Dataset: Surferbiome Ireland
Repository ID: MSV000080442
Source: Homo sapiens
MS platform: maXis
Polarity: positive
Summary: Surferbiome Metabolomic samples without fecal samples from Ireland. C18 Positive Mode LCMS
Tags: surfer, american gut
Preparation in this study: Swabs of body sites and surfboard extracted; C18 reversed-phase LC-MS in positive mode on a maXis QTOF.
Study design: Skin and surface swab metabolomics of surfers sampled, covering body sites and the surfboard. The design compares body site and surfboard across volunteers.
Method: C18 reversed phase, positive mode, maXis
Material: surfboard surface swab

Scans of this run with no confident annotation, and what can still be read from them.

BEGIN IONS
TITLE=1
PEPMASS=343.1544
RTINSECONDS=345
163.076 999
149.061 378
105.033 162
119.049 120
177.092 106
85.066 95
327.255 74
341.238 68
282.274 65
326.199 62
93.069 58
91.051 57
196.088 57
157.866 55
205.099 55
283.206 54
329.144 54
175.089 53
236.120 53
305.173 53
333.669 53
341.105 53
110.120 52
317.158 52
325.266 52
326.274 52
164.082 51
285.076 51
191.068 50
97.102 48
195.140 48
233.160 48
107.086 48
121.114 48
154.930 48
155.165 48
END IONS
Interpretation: Tentatively Di(propylene glycol) dibenzoate, CC(COCC(C)OC(=O)c1ccccc1)OC(=O)c1ccccc1 (C20H22O5, [M+H]+). Confidence 0.54.
Candidates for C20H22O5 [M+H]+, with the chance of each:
  Di(propylene glycol) dibenzoate, CC(COCC(C)OC(=O)c1ccccc1)OC(=O)c1ccccc1: 54%
  2-(2-benzoyloxypropoxy)propyl benzoate, CC(COC(=O)c1ccccc1)OCC(C)OC(=O)c1ccccc1: 3%
  none of these: 43%
Peaks:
  85.066: C5H9O+
  97.102: C7H13+
  105.033: C7H5O+
  107.086: C8H11+
  119.049: C8H7O+
  163.076: C10H11O2+
  285.076: C16H13O5+ (C4H10 lost)

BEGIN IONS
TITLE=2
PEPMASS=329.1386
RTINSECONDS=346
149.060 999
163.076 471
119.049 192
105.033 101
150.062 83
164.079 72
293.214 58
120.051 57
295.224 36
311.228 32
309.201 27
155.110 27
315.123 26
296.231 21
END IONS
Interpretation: Ion C19H21O5+, likely [M+H]+ of C19H20O5; structure open. A better scan would help confirm this. Confidence 0.90.
Peaks:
  105.033: C7H5O+
  119.049: C8H7O+
  149.060: C9H9O2+
  163.076: C10H11O2+

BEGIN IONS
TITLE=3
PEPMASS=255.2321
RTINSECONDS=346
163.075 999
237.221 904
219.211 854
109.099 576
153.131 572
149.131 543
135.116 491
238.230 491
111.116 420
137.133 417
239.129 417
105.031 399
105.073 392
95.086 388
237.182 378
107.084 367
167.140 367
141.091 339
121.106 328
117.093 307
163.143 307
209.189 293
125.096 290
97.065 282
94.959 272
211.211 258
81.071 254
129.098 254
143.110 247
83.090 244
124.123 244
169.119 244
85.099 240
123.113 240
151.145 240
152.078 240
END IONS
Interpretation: Composition C16H31O2+; not identified further. Much of the strong signal is not assigned to this ion.

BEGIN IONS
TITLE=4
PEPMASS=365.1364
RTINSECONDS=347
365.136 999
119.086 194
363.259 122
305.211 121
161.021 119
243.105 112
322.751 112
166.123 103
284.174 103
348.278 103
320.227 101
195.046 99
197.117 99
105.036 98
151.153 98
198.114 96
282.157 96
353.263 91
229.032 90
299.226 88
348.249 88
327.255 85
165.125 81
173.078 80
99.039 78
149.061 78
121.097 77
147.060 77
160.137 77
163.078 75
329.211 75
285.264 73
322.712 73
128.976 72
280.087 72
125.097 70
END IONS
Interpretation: Ion formula probably C20H22NaO5+.

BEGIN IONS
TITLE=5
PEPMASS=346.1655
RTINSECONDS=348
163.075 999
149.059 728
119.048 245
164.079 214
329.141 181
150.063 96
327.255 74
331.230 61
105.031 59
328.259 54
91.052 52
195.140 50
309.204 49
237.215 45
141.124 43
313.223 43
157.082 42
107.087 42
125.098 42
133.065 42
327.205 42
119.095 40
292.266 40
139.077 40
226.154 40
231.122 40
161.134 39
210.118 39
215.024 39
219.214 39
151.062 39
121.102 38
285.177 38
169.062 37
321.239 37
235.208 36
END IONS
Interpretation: Composition C19H24NO5+; not identified further. A better scan would help confirm this. Confidence 0.94.
Peaks:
  133.065: C9H9O+
  149.059: C9H9O2+
  163.075: C10H11O2+

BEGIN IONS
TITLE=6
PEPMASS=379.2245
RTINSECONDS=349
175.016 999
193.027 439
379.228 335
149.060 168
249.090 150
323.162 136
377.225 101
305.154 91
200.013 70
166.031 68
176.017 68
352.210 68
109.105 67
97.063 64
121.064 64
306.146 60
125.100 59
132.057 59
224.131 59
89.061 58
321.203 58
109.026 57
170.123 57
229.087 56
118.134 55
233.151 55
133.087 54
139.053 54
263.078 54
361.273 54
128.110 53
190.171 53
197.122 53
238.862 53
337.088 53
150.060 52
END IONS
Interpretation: Losses from the precursor: C4H8 to 323.162. Low-mass fragments fit 118.134 C5H16N3+, 89.061 C4H9O2+. Formula: undetermined. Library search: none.

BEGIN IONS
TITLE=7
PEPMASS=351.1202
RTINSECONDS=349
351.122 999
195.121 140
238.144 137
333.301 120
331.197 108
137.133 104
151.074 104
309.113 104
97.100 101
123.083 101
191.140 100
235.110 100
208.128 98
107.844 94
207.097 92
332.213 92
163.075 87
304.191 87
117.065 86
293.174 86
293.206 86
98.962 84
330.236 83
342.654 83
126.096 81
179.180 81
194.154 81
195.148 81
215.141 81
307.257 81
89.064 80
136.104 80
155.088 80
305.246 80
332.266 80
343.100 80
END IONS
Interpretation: Ion formula probably C19H20NaO5+. This ion alone may not settle the call.

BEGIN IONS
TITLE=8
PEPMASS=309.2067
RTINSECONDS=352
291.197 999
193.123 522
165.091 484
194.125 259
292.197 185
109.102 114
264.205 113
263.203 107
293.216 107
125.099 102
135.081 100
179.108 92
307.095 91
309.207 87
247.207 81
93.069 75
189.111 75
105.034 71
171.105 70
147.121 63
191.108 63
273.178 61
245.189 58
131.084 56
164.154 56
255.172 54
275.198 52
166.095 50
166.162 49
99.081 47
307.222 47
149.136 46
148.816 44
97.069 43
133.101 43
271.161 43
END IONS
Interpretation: Tentatively the lipid FA 18:4;O2 (C18H28O4, [M+H]+). Confidence 0.56.
Peaks:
  99.081: C6H11O+
  105.034: C7H5O+
  109.102: C8H13+
  133.101: C10H13+
  135.081: C9H11O+
  165.091: C10H13O2+
  193.123: C12H17O2+
  245.189: C17H25O+ (CH2O2 + H2O lost)
  247.207: C17H27O+ (CH2O3 lost)
  291.197: C18H27O3+ (H2O lost)
  309.207: C18H29O4+ precursor

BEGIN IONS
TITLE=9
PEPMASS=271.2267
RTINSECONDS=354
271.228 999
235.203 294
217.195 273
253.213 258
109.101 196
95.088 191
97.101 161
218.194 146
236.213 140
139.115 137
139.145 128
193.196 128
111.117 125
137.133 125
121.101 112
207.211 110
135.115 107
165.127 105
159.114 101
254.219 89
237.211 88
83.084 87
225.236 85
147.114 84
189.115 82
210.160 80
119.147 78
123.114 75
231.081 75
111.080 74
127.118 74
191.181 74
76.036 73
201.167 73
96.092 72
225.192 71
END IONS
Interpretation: Composition C16H31O3+; not identified further.

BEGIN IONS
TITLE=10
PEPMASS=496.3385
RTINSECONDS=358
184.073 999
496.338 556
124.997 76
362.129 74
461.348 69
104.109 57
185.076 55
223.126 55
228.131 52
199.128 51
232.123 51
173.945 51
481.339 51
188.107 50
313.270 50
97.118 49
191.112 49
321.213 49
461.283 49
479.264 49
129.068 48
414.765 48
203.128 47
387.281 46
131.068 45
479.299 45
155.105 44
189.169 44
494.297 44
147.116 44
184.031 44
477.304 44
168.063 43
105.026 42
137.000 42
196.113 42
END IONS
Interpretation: Ion formula probably C24H51NO7P+. Confidence 0.57.
Peaks:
  137.000: C3H6O4P+
  184.073: C5H15NO4P+
  188.107: C12H14NO+
  196.113: C14H14N+
  203.128: C10H19O4+
  496.338: C24H51NO7P+ precursor

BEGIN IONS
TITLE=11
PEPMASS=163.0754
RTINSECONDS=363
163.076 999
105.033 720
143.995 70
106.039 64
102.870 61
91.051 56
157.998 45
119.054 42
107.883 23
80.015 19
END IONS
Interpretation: Ion C10H11O2+, likely [M+H]+ of C10H10O2; structure open. Confidence 0.85.
Candidates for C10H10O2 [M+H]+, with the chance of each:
  3-methyl-2,4-benzodioxepine, CC1OC=c2ccccc2=CO1: 20%
  Benzoylacetone, CC(=O)CC(=O)c1ccccc1: 16%
  Allyl benzoate, C=CCOC(=O)c1ccccc1: 14%
  1-ethynyl-4-(methoxymethoxy)benzene, C#Cc1ccc(OCOC)cc1: 4%
  none of these: 46%
Peaks:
  105.033: C7H5O+ (C3H6O lost)
  163.076: C10H11O2+ precursor

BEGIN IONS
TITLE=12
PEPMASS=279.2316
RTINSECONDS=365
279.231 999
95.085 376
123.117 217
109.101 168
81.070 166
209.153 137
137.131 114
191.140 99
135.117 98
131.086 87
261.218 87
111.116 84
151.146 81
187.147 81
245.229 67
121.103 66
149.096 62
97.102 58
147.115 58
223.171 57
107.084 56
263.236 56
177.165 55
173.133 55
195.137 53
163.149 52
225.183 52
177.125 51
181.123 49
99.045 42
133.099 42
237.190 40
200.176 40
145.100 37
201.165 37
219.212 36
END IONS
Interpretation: Composition C18H31O2+; not identified further. Confidence 1.00.
Peaks:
  81.070: C6H9+
  95.085: C7H11+
  97.102: C7H13+
  99.045: C5H7O2+
  109.101: C8H13+
  111.116: C8H15+
  123.117: C9H15+
  131.086: C10H11+
  135.117: C10H15+
  149.096: C10H13O+
  163.149: C12H19+
  177.165: C13H21+
  181.123: C11H17O2+ (C7H14 lost)
  195.137: C12H19O2+ (C6H12 lost)
  209.153: C13H21O2+ (C5H10 lost)
  279.231: C18H31O2+ precursor

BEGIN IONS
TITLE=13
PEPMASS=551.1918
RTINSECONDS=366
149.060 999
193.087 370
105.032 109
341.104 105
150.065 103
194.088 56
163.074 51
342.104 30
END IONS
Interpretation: Ion formula probably C30H31O10+. This ion alone may not settle the call. Confidence 0.60.
Peaks:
  149.060: C9H9O2+
  193.087: C11H13O3+

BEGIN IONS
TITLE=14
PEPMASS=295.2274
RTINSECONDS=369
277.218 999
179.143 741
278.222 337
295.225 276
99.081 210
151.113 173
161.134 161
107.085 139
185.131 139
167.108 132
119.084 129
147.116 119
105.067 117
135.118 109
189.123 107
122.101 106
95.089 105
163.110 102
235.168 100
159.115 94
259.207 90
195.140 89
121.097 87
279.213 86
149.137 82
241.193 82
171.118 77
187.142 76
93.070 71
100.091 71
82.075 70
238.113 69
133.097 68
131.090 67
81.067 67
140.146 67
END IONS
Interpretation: Composition C18H31O3+; not identified further. A better scan would help confirm this.

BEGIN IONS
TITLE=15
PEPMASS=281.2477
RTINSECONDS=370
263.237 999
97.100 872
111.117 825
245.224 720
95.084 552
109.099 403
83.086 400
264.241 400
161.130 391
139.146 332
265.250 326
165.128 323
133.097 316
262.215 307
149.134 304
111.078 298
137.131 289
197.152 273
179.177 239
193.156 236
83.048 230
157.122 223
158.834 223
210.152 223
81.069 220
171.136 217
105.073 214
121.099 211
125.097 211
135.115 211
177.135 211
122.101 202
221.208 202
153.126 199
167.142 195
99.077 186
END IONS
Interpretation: Composition C18H33O2+; not identified further. A better scan would help confirm this.

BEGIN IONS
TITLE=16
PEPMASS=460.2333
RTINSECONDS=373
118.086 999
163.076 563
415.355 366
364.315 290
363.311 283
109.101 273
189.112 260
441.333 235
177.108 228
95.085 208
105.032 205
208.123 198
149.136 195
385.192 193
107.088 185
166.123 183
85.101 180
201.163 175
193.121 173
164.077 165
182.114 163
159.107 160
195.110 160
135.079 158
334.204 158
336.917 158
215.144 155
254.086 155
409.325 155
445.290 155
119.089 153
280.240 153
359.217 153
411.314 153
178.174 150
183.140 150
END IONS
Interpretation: Ion formula probably C25H34NO7+.
